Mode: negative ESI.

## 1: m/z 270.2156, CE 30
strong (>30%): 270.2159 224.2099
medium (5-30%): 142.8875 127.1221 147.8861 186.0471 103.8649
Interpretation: Tentative composition C16H29O3-. The selected precursor is its M+1 isotope peak. Eluted at 4.3 min.

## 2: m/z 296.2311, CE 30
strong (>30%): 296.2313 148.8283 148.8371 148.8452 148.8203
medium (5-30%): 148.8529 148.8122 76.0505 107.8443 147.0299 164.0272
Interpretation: The ion is C18H31O3-. The selected precursor is its M+1 isotope peak. Eluted at 4.3 min.

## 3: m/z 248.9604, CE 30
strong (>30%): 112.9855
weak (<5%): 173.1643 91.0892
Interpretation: Reads as inorganic or metal-containing ion. Eluted at 4.0 min.

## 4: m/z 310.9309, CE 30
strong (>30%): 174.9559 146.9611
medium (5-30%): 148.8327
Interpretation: Reads as inorganic or metal-containing ion. The spectrum may be mixed. Eluted at 4.0 min.

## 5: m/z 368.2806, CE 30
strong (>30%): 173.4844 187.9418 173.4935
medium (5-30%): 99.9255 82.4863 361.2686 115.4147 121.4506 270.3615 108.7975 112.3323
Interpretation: Tentative composition C21H38NO4-. Some main peaks are unassigned, so the spectrum may be mixed. Eluted at 3.9 min.

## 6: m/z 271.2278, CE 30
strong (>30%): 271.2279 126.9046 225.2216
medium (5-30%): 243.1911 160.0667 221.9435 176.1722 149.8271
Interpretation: Tentative composition C16H31O3-. Some main peaks are unassigned, so the spectrum may be mixed. Eluted at 4.1 min.

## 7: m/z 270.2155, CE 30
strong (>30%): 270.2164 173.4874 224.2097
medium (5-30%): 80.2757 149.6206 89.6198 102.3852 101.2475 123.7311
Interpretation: The ion is C16H29O3-. The selected precursor is its M+1 isotope peak. Eluted at 4.1 min.

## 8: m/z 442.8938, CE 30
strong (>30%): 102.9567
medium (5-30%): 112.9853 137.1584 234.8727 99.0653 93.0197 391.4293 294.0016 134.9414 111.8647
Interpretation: Reads as inorganic or metal-containing ion. Eluted at 4.1 min.

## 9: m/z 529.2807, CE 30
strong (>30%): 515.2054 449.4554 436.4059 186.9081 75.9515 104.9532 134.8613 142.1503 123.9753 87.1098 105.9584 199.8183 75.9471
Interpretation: Tentative composition C30H41O8-. A better scan would help confirm this. Some main peaks are unassigned, so the spectrum may be mixed. Eluted at 4.4 min.

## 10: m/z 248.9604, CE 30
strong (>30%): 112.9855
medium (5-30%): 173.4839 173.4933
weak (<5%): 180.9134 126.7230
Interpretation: Reads as inorganic or metal-containing ion. A better scan would help confirm this. Eluted at 4.3 min.

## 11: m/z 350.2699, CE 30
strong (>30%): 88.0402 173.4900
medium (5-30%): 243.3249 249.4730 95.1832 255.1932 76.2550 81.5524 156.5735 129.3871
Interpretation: Likely the lipid FA 18:2 amide of alanine (C21H37NO3, [M-H]-). A better scan would help confirm this. Eluted at 4.1 min.
Assigned peaks: m/z 88.0402 C3H6NO2-

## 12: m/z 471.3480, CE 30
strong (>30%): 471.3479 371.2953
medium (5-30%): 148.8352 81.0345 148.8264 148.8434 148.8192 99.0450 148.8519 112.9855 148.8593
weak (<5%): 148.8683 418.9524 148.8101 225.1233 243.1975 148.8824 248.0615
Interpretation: Likely formula C30H48O4 ([M-H]-, ion C30H47O4-). Eluted at 4.4 min.

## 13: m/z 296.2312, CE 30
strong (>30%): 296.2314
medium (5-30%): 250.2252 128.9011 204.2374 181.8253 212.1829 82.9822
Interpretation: Tentative composition C18H31O3-. The selected precursor is its M+1 isotope peak. Eluted at 3.9 min.

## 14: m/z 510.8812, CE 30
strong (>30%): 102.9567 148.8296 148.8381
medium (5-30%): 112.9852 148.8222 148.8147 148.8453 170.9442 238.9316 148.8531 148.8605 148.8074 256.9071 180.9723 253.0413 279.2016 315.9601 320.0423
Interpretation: Reads as inorganic or metal-containing ion. Eluted at 4.1 min.

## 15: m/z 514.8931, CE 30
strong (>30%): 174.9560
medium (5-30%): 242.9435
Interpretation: Reads as inorganic or metal-containing ion. Eluted at 4.4 min.

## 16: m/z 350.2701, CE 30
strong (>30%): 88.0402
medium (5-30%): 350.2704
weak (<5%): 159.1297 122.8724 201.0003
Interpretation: Likely the lipid FA 18:2 amide of alanine (C21H37NO3, [M-H]-). Eluted at 4.0 min.
Assigned peaks: m/z 350.2704 C21H36NO3- precursor; m/z 88.0402 C3H6NO2-

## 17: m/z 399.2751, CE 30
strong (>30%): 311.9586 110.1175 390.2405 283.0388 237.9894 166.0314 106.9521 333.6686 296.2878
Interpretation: Tentative composition C22H39O6-. Some main peaks are unassigned, so the spectrum may be mixed. Eluted at 4.4 min.

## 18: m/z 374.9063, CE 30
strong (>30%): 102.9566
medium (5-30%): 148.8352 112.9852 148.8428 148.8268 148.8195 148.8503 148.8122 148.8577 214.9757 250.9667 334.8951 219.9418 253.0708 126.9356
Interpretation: Reads as inorganic or metal-containing ion. Eluted at 4.2 min.

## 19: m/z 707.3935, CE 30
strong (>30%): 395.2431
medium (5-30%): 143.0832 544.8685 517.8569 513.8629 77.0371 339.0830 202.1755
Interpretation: Tentatively Palinavir, CC(C)C(NC(=O)c1ccc2ccccc2n1)C(=O)NC(Cc1ccccc1)C(O)CN1CCC(OCc2ccncc2)CC1C(=O)NC(C)(C)C (C41H52N6O5, [M-H]-). Eluted at 3.9 min.
Structure candidates for C41H52N6O5 [M-H]-, most likely first: 0.61 Palinavir, CC(C)C(NC(=O)c1ccc2ccccc2n1)C(=O)NC(Cc1ccccc1)C(O)CN1CCC(OCc2ccncc2)CC1C(=O)NC(C)(C)C; 0.39 not listed
Assigned peaks: m/z 395.2431 C20H33N3O5-•; m/z 143.0832 C6H11N2O2-

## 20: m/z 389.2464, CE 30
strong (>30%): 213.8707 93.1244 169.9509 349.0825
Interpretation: Tentative composition C20H38O5P-. This ion alone may not settle the call. Some main peaks are unassigned, so the spectrum may be mixed. Eluted at 4.3 min.

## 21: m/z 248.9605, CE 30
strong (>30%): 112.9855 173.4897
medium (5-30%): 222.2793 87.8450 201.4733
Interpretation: Tentative composition C10H2O6P-. Possibly formed in the source. Some main peaks are unassigned, so the spectrum may be mixed. Eluted at 3.9 min.

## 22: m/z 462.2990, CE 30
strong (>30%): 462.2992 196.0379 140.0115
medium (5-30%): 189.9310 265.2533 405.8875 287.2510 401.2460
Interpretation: Likely formula C23H46NO6P ([M-H]-, ion C23H45NO6P-). Class: Glycerophospholipids. Eluted at 4.4 min.
Assigned peaks: m/z 462.2992 C23H45NO6P- precursor; m/z 401.2460 C21H38O5P- (loss of C2H7NO); m/z 265.2533 C18H33O-; m/z 196.0379 C5H11NO5P-; m/z 140.0115 C2H7NO4P-

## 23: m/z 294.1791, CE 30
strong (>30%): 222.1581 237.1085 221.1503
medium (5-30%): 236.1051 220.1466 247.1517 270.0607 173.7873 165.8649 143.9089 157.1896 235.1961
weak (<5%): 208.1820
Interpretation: The ion is C17H25O4-. The selected precursor is its M+1 isotope peak. Eluted at 4.3 min.

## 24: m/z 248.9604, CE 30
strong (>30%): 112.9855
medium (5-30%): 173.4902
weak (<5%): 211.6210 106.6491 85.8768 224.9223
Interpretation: Reads as inorganic or metal-containing ion. A better scan would help confirm this. Eluted at 4.2 min.

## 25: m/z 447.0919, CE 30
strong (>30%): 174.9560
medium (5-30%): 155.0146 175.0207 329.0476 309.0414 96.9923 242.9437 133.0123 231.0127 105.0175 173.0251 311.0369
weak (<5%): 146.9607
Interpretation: Reads as inorganic or metal-containing ion. A better scan would help confirm this. Eluted at 4.0 min.

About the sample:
Organism: Helicoverpa armigera
Mass spectrometer: Thermo Fusion Tribrid Orbitrap
Sample metadata: material: whole larvae; method: negative mode; time: mid response (12-24 h); medium: artificial diet; treatment: artificial diet (control); sample source: Mid
Dataset: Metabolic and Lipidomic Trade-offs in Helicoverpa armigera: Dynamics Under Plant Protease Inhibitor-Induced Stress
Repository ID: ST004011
